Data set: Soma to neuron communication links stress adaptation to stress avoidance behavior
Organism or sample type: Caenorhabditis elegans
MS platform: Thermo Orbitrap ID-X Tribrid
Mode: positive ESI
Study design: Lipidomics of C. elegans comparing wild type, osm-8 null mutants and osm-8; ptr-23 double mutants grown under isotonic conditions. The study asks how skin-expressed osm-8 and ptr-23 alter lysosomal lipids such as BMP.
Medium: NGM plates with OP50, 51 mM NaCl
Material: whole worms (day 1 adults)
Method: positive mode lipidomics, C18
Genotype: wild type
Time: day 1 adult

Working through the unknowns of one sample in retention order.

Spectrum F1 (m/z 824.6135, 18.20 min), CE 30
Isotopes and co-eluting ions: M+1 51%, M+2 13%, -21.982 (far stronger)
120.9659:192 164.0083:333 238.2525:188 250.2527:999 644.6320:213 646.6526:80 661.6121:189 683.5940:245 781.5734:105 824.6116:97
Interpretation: Tentative composition C45H88NNaO8P+. Estimated probability 0.61.
Peaks:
  164.0083 C2H8NNaO4P+
  238.2525 C16H32N+
  250.2527 C17H32N+
  661.6121 C43H81O4+ loss of C2H7NNaO4P
  683.5940 C43H80NaO4+ loss of C2H8NO4P
  824.6116 precursor

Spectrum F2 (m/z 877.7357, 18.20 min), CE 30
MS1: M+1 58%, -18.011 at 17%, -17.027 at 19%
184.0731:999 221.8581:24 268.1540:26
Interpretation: Tentative composition C49H102N2O8P+. Estimated probability 0.72.
Peaks:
  184.0731 C5H15NO4P+

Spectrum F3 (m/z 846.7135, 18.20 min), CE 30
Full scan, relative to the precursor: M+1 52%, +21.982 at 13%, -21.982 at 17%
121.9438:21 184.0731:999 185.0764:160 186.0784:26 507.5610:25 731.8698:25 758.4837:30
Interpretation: Composition C48H98N2O7P+; not identified further. The selected precursor is its M+1 isotope peak. Estimated probability 0.96.
